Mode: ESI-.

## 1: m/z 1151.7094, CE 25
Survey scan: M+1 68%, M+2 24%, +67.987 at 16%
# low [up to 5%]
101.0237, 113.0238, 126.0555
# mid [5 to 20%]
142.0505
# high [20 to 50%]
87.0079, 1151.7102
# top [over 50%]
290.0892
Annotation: C57H103N2O21-; most likely C57H104N2O21 as [M-H]-. No structure assigned. Likely class: Sphingolipids. (p = 0.95). RT 463 s.
Fragment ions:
  m/z 1151.7102 C57H103N2O21- (precursor)
  m/z 290.0892 C11H16NO8-
  m/z 142.0505 C6H8NO3-
  m/z 126.0555 C6H8NO2-
  m/z 113.0238 C5H5O3-
Candidates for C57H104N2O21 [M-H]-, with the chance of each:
  GM3 d18:1/16:0, CCCCCCCCCCCCCC=CC(O)C(COC1OC(CO)C(OC2OC(CO)C(O)C(OC3(C(=O)O)CC(O)C(NC(C)=O)C(C(O)C(O)CO)O3)C2O)C(O)C1O)NC(=O)CCCCCCCCCCCCCCC: 0.30
  GM3 d20:1/14:0, CCCCCCCCCCCCCCCC=CC(O)C(COC1OC(CO)C(OC2OC(CO)C(O)C(OC3(C(=O)O)CC(O)C(NC(C)=O)C(C(O)C(O)CO)O3)C2O)C(O)C1O)NC(=O)CCCCCCCCCCCCC: 0.10
  CCCCCCCCCCCCCCC=CC(O)C(COC1OC(CO)C(OC2OC(CO)C(O)C(OC3(C(=O)O)CC(O)C(NC(C)=O)C(C(O)C(O)CO)O3)C2O)C(O)C1O)NC(=O)CCCCCCCCCCCCCC: 0.03
  CCCCCCCCCC=CC(O)C(COC1OC(CO)C(OC2OC(CO)C(O)C(OC3(C(=O)O)CC(O)C(NC(C)=O)C(C(O)C(O)CO)O3)C2O)C(O)C1O)NC(=O)CCCCCCCCCCCCCCCCCCC: 0.03
  none of these: 0.54

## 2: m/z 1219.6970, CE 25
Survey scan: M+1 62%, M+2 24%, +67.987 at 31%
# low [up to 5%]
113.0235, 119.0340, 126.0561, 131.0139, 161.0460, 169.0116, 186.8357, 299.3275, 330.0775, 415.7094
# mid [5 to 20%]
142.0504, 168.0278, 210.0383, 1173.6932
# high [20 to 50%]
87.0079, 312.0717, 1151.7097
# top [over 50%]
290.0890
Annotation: Best ion formula, uncertain: C58H104N2NaO23-. Likely class: Sphingolipids. This ion alone may not settle the call. (p = 0.86). RT 464 s.
Fragment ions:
  m/z 1173.6932 C57H102N2NaO21- (loss of CH2O2)
  m/z 312.0717 C11H15NNaO8-
  m/z 290.0890 C11H16NO8-
  m/z 210.0383 C7H9NNaO5-
  m/z 168.0278 C5H7NNaO4-
  m/z 142.0504 C6H8NO3-

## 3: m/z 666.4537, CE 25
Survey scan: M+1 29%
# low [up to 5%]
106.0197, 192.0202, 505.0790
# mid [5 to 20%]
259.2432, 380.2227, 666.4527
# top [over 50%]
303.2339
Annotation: C37H65NO7P-; most likely C37H66NO7P as [M-H]-. No structure assigned. Likely class: Glycerophospholipids. (p = 0.97). RT 465 s.
Fragment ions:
  m/z 666.4527 C37H65NO7P- (precursor)
  m/z 380.2227 C17H35NO6P-
  m/z 303.2339 C20H31O2-
  m/z 259.2432 C19H31-

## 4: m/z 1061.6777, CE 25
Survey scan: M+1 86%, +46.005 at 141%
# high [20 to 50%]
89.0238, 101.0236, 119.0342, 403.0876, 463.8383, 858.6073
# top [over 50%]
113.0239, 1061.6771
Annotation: Best ion formula, uncertain: C54H97N2O18-. (p = 0.63). RT 466 s.
Fragment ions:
  m/z 1061.6771 C54H97N2O18- (precursor)
  m/z 113.0239 C5H5O3-
  m/z 89.0238 C3H5O3-
Candidates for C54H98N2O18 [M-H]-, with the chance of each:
  GA2 d18:0/16:2, CCCC=CCC=CCCCCCCCC(=O)NC(COC1OC(CO)C(OC2OC(CO)C(OC3OC(CO)C(O)C(O)C3NC(C)=O)C(O)C2O)C(O)C1O)C(O)CCCCCCCCCCCCCCC: 0.17
  GA2 d20:1/14:1, CCCCC=CCCCCCCCC(=O)NC(COC1OC(CO)C(OC2OC(CO)C(OC3OC(CO)C(O)C(O)C3NC(C)=O)C(O)C2O)C(O)C1O)C(O)C=CCCCCCCCCCCCCCCC: 0.04
  none of these: 0.79

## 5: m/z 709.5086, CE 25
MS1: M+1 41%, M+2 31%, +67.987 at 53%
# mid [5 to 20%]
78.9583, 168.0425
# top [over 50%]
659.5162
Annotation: Best ion formula, uncertain: C37H75ClN2O6P-. RT 467 s.

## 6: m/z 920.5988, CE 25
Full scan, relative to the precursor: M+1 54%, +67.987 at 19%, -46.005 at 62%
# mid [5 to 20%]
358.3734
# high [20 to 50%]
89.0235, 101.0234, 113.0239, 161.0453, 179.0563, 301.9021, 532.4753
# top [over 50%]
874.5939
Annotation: Best ion formula, uncertain: C47H86NO16-. (p = 0.69). RT 467 s.
Fragment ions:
  m/z 874.5939 C46H84NO14- (loss of CH2O2)
  m/z 532.4753 C34H62NO3-
  m/z 179.0563 C6H11O6-
  m/z 161.0453 C6H9O5-
  m/z 113.0239 C5H5O3-

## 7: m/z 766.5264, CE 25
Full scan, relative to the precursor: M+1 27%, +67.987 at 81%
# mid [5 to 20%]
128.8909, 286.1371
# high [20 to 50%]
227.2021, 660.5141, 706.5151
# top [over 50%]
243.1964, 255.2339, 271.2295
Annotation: Best ion formula, uncertain: C39H77NO11P-. This ion alone may not settle the call. (p = 0.81). RT 468 s.
Fragment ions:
  m/z 271.2295 C16H31O3-
  m/z 255.2339 C16H31O2-
  m/z 243.1964 C14H27O3-
  m/z 227.2021 C14H27O2-

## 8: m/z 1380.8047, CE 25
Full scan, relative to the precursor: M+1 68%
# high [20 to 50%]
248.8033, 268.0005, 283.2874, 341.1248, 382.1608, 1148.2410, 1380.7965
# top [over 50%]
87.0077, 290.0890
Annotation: Best ion formula, uncertain: C67H118N3O26-. A better scan would help confirm this. (p = 0.70). RT 468 s.
Fragment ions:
  m/z 1380.7965 C67H118N3O26- (precursor)
  m/z 382.1608 C29H20N-
  m/z 341.1248 C16H21O8-
  m/z 290.0890 C11H16NO8-
Candidates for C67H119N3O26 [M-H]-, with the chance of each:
  GM2 d18:1/18:1, CCCCCCCCC=CCCCCCCCC(=O)NC(COC1OC(CO)C(OC2OC(CO)C(OC3OC(CO)C(O)C(O)C3NC(C)=O)C(OC3(C(=O)O)CC(O)C(NC(C)=O)C(C(O)C(O)CO)O3)C2O)C(O)C1O)C(O)C=CCCCCCCCCCCCCC: 0.19
  GM2 d20:0/16:2, CCCC=CCC=CCCCCCCCC(=O)NC(COC1OC(CO)C(OC2OC(CO)C(OC3OC(CO)C(O)C(O)C3NC(C)=O)C(OC3(C(=O)O)CC(O)C(NC(C)=O)C(C(O)C(O)CO)O3)C2O)C(O)C1O)C(O)CCCCCCCCCCCCCCCCC: 0.07
  GM2 d18:0/18:2, CCCCCC=CCC=CCCCCCCCC(=O)NC(COC1OC(CO)C(OC2OC(CO)C(OC3OC(CO)C(O)C(O)C3NC(C)=O)C(OC3(C(=O)O)CC(O)C(NC(C)=O)C(C(O)C(O)CO)O3)C2O)C(O)C1O)C(O)CCCCCCCCCCCCCCC: 0.04
  GM2 d20:1/16:1, CCCCCCC=CCCCCCCCC(=O)NC(COC1OC(CO)C(OC2OC(CO)C(OC3OC(CO)C(O)C(O)C3NC(C)=O)C(OC3(C(=O)O)CC(O)C(NC(C)=O)C(C(O)C(O)CO)O3)C2O)C(O)C1O)C(O)C=CCCCCCCCCCCCCCCC: 0.03
  none of these: 0.67

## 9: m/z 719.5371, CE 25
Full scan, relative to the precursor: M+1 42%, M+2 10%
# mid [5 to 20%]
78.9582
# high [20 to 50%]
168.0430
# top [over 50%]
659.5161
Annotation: Probably SM 32:1;O2, C37H75N2O6P, as [M+HCOO]-. (p = 0.87). RT 468 s.
Fragment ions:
  m/z 659.5161 C36H72N2O6P- (loss of C2H4O2)
  m/z 168.0430 C4H11NO4P-

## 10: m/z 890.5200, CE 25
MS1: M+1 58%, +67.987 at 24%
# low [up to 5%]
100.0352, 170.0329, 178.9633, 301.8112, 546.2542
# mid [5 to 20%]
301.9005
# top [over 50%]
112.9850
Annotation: Best ion formula, uncertain: C46H78NNaO12P-. This ion alone may not settle the call. RT 469 s.

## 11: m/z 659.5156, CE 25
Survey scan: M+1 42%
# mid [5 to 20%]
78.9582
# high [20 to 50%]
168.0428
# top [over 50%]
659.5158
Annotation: C36H72N2O6P-; most likely C36H73N2O6P as [M-H]-. No structure assigned. Likely class: Sphingolipids. (p = 0.98). RT 470 s.
Fragment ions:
  m/z 659.5158 C36H72N2O6P- (precursor)
  m/z 168.0428 C4H11NO4P-

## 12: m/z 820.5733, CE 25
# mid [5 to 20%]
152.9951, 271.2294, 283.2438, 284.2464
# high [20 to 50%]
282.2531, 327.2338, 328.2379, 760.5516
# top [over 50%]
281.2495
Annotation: A weak lead: PC 34:1;O, C42H82NO9P, [M+HCOO]-. (p = 0.52) The spectrum may be mixed. RT 471 s.
Fragment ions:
  m/z 760.5516 C41H79NO9P- (loss of C2H4O2)
  m/z 327.2338 C22H31O2-
  m/z 283.2438 C21H31-
  m/z 281.2495 C18H33O2-
  m/z 271.2294 C16H31O3-

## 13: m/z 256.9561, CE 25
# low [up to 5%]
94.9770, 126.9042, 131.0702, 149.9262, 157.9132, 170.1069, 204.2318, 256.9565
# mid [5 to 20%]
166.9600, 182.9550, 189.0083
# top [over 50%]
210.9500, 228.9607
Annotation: Likely inorganic or metal-containing ion. (p = 0.80). RT 472 s.

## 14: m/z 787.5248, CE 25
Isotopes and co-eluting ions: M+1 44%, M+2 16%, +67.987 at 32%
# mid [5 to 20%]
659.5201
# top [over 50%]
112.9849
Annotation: Best ion formula, uncertain: C39H77N2NaO10P-. This ion alone may not settle the call. RT 472 s.

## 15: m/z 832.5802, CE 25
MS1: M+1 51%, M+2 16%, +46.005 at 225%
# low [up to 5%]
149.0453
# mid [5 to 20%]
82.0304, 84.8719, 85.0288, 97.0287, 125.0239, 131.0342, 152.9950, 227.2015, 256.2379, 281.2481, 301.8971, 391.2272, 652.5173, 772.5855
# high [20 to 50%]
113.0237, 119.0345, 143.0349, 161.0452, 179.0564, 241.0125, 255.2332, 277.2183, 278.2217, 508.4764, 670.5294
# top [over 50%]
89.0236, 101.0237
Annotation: Best ion formula, uncertain: C44H82NO13-. RT 473 s.

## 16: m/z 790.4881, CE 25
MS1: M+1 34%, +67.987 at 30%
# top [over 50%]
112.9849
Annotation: Composition C38H74NNaO12P-; not identified further. This ion alone may not settle the call. RT 474 s.

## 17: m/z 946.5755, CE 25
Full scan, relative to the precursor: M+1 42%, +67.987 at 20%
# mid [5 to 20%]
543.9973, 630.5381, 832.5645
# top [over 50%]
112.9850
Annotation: A weak lead: Hex2Cer 32:1;O2, C44H83NO13, [M+CF3COO]-. This ion alone may not settle the call. (p = 0.66). RT 475 s.
Fragment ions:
  m/z 832.5645 C41H80F2NO13-
  m/z 112.9850 C2F3O2-

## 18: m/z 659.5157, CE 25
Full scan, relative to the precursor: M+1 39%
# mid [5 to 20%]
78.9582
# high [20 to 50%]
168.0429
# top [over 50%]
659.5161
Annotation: Probably SM 31:1;O2, C36H73N2O6P, as [M-H]-. (p = 0.72). RT 476 s.
Fragment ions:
  m/z 659.5161 C36H72N2O6P- (precursor)
  m/z 168.0429 C4H11NO4P-

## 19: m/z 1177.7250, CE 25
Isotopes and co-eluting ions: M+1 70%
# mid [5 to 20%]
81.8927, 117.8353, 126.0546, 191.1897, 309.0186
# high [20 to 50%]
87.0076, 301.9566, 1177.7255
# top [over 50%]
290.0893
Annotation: C59H105N2O21-; most likely C59H106N2O21 as [M-H]-. No structure assigned. (p = 0.74). RT 477 s.
Fragment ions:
  m/z 1177.7255 C59H105N2O21- (precursor)
  m/z 290.0893 C11H16NO8-
Candidates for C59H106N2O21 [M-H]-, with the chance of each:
  GM3 d18:1/18:1, CCCCCCC=CCCCCCCCCCC(=O)NC(COC1OC(CO)C(OC2OC(CO)C(O)C(OC3(C(=O)O)CC(O)C(NC(C)=O)C(C(O)C(O)CO)O3)C2O)C(O)C1O)C(O)C=CCCCCCCCCCCCCC: 0.31
  GM3 d20:0/16:2, CCCC=CCC=CCCCCCCCC(=O)NC(COC1OC(CO)C(OC2OC(CO)C(O)C(OC3(C(=O)O)CC(O)C(NC(C)=O)C(C(O)C(O)CO)O3)C2O)C(O)C1O)C(O)CCCCCCCCCCCCCCCCC: 0.04
  GM3 d20:1/16:1, CCCCCCC=CCCCCCCCC(=O)NC(COC1OC(CO)C(OC2OC(CO)C(O)C(OC3(C(=O)O)CC(O)C(NC(C)=O)C(C(O)C(O)CO)O3)C2O)C(O)C1O)C(O)C=CCCCCCCCCCCCCCCC: 0.04
  GM3 d18:0/18:2, CCCCCC=CCC=CCCCCCCCC(=O)NC(COC1OC(CO)C(OC2OC(CO)C(O)C(OC3(C(=O)O)CC(O)C(NC(C)=O)C(C(O)C(O)CO)O3)C2O)C(O)C1O)C(O)CCCCCCCCCCCCCCC: 0.03
  none of these: 0.58

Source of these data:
Source: Homo sapiens
Acquired on: ABI Sciex 6600 TripleTOF
Sample: material: Cultured cells; genotype: wild type; strain: PLC/PRF/5 (PLC) hepatocellular carcinoma cell line; chromatography: HILIC; ACQUITY UPLC BEH Amide (100 x 2.1mm,1.7um)
Study: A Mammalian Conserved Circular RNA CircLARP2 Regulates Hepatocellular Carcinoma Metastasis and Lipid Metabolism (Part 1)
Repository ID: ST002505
